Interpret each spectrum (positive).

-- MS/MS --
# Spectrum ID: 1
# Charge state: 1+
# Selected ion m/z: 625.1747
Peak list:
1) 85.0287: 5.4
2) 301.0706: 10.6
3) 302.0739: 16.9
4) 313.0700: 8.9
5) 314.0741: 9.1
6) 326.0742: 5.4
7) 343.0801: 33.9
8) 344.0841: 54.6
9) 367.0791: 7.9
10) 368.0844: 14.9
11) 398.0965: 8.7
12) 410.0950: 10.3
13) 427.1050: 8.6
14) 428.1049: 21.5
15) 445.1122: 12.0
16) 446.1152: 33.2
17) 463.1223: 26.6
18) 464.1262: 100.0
Ion formula C28H33O16+; adduct and structure open. Some main peaks are unassigned, so the spectrum may be mixed. Retention time: 258 s.

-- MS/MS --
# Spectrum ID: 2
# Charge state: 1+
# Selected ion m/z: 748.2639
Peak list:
1) 61.0291: 2.3
2) 69.0341: 2.8
3) 73.0289: 1.0
4) 81.0339: 1.1
5) 85.0288: 69.2 C4H5O2+
6) 91.0393: 6.8 C3H7O3+
7) 91.0545: 17.3 C7H7+
8) 97.0287: 12.2 C5H5O2+
9) 99.0441: 1.9
10) 109.0286: 3.3
11) 127.0388: 33.4 C6H7O3+
12) 145.0492: 100.0 C6H9O4+
13) 163.0598: 37.5 C6H11O5+
14) 271.0816: 1.2
15) 289.0910: 1.9
16) 325.1121: 9.2 C12H21O10+
Ion formula probably C32H46NO19+. A better scan would help confirm this. Retention time: 253 s.

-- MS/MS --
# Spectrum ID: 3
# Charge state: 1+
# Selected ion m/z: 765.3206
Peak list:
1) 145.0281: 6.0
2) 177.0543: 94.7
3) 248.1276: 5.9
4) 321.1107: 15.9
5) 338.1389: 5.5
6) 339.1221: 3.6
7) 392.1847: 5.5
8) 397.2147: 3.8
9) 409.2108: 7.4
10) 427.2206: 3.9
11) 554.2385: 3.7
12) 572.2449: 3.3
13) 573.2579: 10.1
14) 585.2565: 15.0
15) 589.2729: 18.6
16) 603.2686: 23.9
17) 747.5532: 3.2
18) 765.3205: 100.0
Mass differences fit C6H10O5 to 603.2686, C6H12O6 to 585.2565. Retention time: 256 s.

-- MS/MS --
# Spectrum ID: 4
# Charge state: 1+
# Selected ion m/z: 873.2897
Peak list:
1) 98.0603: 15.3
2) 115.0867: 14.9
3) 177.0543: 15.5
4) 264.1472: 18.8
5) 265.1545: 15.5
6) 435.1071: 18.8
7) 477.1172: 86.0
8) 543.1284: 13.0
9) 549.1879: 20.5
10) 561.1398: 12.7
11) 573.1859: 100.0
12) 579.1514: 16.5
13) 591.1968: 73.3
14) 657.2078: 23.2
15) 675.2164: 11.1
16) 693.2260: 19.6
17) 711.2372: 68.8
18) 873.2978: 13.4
Mass differences fit C6H10O5 to 711.2372, C6H12O6 to 693.2260. Fragments with one fitting formula: 115.0867 C5H11N2O+, 98.0603 C5H8NO+. Retention time: 248 s.

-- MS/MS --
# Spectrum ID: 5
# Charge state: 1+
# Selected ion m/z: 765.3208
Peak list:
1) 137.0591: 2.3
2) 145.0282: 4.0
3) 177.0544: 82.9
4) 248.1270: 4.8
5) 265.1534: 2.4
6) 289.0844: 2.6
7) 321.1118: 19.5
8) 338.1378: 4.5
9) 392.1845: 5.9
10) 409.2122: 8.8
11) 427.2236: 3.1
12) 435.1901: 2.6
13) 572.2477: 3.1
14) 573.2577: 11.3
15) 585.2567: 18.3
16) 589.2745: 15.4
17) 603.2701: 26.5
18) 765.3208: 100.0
Mass differences fit C6H10O5 to 603.2701, C6H12O6 to 585.2567. Retention time: 254 s.

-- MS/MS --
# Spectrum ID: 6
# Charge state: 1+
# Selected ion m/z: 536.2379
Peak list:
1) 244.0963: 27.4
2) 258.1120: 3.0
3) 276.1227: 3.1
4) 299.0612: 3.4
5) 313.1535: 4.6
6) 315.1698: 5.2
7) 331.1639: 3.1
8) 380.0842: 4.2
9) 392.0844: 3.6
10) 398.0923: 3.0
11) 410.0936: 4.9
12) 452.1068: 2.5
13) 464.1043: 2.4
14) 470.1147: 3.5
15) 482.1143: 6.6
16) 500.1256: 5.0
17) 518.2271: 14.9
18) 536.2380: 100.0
Mass differences fit H2O to 518.2271. Tentative formulas, best first: C27H33F3N3O5+, score 0.16. Retention time: 262 s.

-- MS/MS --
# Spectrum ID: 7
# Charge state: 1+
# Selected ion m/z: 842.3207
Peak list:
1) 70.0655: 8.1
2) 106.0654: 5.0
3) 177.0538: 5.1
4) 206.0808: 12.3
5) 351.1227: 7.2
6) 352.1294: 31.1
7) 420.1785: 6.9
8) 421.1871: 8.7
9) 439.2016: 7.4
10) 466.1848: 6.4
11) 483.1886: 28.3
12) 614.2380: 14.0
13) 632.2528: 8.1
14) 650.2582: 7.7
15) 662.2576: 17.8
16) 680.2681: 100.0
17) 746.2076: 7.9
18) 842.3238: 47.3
Mass differences fit C6H10O5 to 680.2681, C6H12O6 to 662.2576. Fragments with one fitting formula: 70.0655 C4H8N+. Retention time: 255 s.

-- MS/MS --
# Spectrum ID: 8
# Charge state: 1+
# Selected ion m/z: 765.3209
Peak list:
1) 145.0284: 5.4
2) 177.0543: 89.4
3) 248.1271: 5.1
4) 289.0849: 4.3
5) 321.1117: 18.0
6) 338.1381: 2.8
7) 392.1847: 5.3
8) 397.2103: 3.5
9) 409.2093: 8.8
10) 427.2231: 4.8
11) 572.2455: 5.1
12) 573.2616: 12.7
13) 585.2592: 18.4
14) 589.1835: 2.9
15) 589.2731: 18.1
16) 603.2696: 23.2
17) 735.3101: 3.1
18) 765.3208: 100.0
Mass differences fit C6H10O5 to 603.2696, C6H12O6 to 585.2592. Retention time: 248 s.

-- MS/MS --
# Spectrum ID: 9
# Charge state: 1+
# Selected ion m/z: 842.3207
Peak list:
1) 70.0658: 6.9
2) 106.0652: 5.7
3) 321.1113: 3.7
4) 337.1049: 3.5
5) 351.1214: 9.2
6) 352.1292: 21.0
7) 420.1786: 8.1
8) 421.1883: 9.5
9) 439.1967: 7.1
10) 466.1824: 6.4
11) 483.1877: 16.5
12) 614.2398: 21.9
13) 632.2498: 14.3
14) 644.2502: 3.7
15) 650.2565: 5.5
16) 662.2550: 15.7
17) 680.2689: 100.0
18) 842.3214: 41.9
Mass differences fit C6H10O5 to 680.2689, C6H12O6 to 662.2550. Fragments with one fitting formula: 106.0652 C7H8N+, 70.0658 C4H8N+. Retention time: 249 s.

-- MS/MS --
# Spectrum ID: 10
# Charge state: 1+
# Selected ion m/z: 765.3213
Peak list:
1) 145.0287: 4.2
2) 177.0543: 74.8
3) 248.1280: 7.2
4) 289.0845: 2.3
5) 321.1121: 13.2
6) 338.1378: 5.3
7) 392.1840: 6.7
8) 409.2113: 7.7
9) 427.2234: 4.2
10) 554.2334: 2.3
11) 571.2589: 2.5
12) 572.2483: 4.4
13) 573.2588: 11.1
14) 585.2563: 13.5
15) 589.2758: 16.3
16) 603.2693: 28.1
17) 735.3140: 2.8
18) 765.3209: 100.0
Mass differences fit C6H10O5 to 603.2693, C6H12O6 to 585.2563. Retention time: 250 s.

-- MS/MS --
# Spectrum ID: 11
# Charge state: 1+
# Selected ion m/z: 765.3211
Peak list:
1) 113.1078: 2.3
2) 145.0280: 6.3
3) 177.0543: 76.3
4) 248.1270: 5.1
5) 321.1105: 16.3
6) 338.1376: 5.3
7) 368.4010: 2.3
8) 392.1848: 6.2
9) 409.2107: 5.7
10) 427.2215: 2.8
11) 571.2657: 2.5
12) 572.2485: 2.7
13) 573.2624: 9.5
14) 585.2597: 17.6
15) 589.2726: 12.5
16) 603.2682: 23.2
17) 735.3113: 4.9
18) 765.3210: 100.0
Mass differences fit C6H10O5 to 603.2682, C6H12O6 to 585.2597. Retention time: 259 s.

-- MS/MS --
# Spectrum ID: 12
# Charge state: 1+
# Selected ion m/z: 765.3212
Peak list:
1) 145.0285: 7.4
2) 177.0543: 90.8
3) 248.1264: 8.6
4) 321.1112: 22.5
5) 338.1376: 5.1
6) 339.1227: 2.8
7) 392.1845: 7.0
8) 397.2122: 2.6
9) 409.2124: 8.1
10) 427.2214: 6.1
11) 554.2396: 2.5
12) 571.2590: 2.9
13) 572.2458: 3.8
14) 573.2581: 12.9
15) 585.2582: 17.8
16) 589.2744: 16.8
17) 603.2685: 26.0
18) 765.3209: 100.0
Mass differences fit C6H10O5 to 603.2685, C6H12O6 to 585.2582. Retention time: 251 s.

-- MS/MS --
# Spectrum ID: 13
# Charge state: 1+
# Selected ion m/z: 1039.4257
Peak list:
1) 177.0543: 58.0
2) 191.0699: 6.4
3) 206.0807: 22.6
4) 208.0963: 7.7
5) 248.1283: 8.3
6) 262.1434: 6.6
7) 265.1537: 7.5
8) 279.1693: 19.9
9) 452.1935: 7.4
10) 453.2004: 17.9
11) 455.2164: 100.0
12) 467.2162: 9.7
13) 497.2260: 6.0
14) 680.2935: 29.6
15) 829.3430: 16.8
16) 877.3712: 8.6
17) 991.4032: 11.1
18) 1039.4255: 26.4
Ion formula probably C44H72NaO26+. Another ion of the same compound would help confirm this. Retention time: 257 s.

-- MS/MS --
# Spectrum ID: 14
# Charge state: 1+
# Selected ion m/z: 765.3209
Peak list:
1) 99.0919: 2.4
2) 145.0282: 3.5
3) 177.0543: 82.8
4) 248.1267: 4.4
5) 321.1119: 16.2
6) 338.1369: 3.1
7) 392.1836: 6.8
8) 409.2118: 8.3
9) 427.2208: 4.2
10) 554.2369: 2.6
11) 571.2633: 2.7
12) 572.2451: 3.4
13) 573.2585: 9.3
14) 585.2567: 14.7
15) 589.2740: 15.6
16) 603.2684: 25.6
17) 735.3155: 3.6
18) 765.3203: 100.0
Mass differences fit C6H10O5 to 603.2684, C6H12O6 to 585.2567. Retention time: 261 s.

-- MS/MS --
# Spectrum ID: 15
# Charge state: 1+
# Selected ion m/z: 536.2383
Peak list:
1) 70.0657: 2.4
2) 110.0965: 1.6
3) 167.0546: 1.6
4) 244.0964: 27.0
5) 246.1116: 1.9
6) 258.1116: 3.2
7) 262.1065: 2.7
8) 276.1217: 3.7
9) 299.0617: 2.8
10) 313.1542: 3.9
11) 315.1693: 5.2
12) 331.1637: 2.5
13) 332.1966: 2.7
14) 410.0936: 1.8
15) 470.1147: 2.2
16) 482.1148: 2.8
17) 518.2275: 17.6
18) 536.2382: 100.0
Mass differences fit H2O to 518.2275. Tentative formulas, best first: C25H40NNaO8P+, score 0.69; C29H34N3O7+, score 0.23. Top candidate: [M+Na]+ of C25H40NO8P. If C25H40NNaO8P+: fragments: 518.2275 C25H38NNaO7P+, 332.1966 C14H32NNaO4P+, 331.1637 C14H29NaO5P+, 315.1693 C14H29NaO4P+, 313.1542 C14H27NaO4P+, 244.0964 C14H14NO3+, 110.0965 C7H12N+, 70.0657 C4H8N+. Retention time: 264 s.

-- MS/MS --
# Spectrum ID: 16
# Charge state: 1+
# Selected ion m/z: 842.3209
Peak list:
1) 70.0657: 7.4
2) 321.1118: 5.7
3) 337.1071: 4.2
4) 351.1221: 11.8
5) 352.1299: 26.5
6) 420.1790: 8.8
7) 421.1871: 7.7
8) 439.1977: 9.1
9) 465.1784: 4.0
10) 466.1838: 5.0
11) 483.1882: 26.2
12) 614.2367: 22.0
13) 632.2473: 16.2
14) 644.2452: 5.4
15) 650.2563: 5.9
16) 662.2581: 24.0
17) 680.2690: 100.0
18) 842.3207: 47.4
Mass differences fit C6H10O5 to 680.2690, C6H12O6 to 662.2581. Fragments with one fitting formula: 70.0657 C4H8N+. Retention time: 246 s.

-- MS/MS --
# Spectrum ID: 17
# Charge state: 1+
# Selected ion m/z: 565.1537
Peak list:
1) 325.0700: 56.2 C18H13O6+
2) 337.0696: 33.7 C19H13O6+
3) 349.0700: 28.9
4) 379.0805: 100.0
5) 391.0802: 49.6
6) 397.0907: 65.3 C21H17O8+
7) 409.0911: 97.6
8) 427.1018: 75.0 C22H19O9+
9) 433.0908: 32.5 C24H17O8+
10) 445.1106: 26.2
11) 451.1014: 40.2 C24H19O9+
12) 457.1103: 27.8
13) 469.1115: 32.5 C24H21O10+
14) 481.1117: 40.6 C25H21O10+
15) 493.1129: 40.6 C26H21O10+
16) 499.1245: 31.2 C25H23O11+
17) 511.1231: 57.5 C26H23O11+
18) 529.1331: 46.8 C26H25O12+
Ion formula C26H29O14+; adduct and structure open. Retention time: 246 s.

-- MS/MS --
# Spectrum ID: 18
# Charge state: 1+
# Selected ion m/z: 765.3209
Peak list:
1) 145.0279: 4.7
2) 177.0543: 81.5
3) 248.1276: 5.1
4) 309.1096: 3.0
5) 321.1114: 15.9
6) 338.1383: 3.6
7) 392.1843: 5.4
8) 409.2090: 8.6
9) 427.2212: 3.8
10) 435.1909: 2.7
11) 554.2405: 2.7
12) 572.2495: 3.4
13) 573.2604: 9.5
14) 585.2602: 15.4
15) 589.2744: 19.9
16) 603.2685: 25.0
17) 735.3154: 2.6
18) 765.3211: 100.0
Mass differences fit C6H10O5 to 603.2685, C6H12O6 to 585.2602. Retention time: 257 s.

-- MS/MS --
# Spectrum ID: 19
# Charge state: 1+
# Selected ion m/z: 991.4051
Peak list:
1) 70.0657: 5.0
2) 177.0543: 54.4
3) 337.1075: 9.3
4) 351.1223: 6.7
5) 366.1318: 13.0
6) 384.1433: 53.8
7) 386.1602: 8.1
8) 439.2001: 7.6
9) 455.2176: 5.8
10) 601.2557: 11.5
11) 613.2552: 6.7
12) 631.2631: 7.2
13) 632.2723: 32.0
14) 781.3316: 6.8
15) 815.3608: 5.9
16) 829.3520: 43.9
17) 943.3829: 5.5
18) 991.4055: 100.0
Mass differences fit C6H10O5 to 829.3520. Fragments with one fitting formula: 70.0657 C4H8N+. Retention time: 263 s.

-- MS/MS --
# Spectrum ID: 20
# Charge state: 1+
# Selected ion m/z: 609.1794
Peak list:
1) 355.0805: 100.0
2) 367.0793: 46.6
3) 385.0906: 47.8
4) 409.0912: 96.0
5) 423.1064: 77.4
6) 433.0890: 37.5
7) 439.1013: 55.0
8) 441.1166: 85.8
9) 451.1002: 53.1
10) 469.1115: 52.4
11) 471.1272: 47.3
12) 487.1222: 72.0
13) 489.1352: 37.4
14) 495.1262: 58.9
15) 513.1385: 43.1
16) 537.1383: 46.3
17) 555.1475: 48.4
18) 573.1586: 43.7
Likely formula C28H32O15 ([M+H]+, ion C28H33O15+). Retention time: 260 s.

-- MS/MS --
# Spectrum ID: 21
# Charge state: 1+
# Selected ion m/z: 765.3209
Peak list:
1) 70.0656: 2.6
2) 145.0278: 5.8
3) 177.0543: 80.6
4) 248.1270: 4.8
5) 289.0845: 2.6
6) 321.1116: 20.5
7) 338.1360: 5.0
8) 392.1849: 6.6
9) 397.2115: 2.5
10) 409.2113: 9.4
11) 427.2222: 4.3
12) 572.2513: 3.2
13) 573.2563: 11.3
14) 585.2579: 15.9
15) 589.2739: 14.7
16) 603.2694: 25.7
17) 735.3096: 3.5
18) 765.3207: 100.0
Mass differences fit C6H10O5 to 603.2694, C6H12O6 to 585.2579. Retention time: 253 s.

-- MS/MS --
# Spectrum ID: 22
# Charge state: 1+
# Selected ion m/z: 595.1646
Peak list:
1) 313.0700: 38.1 C17H13O6+
2) 337.0693: 38.0 C19H13O6+
3) 355.0807: 51.6 C19H15O7+
4) 367.0805: 38.6 C20H15O7+
5) 379.0807: 39.5
6) 409.0912: 100.0
7) 421.0906: 52.1
8) 427.1025: 50.0 C22H19O9+
9) 433.1051: 30.3
10) 439.1011: 94.4
11) 457.1120: 78.0 C23H21O10+
12) 481.1114: 35.1 C25H21O10+
13) 487.1175: 25.8
14) 499.1220: 31.2 C25H23O11+
15) 511.1231: 38.4 C26H23O11+
16) 523.1238: 28.5 C27H23O11+
17) 541.1329: 57.0 C27H25O12+
18) 559.1431: 33.2 C27H27O13+
Ion formula C27H31O15+; adduct and structure open. Retention time: 251 s.

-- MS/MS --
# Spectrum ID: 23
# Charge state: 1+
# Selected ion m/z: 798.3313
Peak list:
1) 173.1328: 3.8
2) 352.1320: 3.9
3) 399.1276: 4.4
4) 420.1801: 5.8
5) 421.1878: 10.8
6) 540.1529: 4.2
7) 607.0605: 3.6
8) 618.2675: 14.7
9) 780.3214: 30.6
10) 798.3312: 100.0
Mass differences fit H2O to 780.3214, C6H12O6 to 618.2675. Fragments with one fitting formula: 173.1328 C13H17+. Retention time: 253 s.

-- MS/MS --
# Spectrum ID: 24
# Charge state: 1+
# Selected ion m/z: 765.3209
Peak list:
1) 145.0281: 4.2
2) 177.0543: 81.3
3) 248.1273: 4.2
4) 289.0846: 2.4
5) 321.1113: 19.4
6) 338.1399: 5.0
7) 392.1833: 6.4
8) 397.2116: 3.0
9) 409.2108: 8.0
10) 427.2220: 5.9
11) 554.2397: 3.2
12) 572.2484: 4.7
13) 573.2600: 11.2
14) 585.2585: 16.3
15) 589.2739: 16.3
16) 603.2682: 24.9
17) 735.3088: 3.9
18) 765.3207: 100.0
Mass differences fit C6H10O5 to 603.2682, C6H12O6 to 585.2585. Retention time: 252 s.

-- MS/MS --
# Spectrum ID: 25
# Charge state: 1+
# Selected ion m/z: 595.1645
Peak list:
1) 313.0699: 32.6 C17H13O6+
2) 337.0699: 34.6 C19H13O6+
3) 355.0804: 44.3 C19H15O7+
4) 367.0803: 41.4 C20H15O7+
5) 379.0805: 41.8
6) 409.0909: 100.0
7) 421.0906: 32.0
8) 427.1014: 82.7 C22H19O9+
9) 439.1017: 56.4
10) 457.1125: 40.6 C23H21O10+
11) 463.1012: 28.6 C25H19O9+
12) 481.1118: 47.5 C25H21O10+
13) 487.1201: 30.7
14) 499.1223: 47.4 C25H23O11+
15) 511.1227: 32.5 C26H23O11+
16) 523.1225: 35.7 C27H23O11+
17) 541.1326: 42.7 C27H25O12+
18) 559.1436: 35.0 C27H27O13+
Ion formula C27H31O15+; adduct and structure open. Retention time: 250 s.

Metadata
Species: Celtis occidentalis
MS platform: Orbitrap Fusion
Setting: botanical garden, adult live plants
Material: stem
Project: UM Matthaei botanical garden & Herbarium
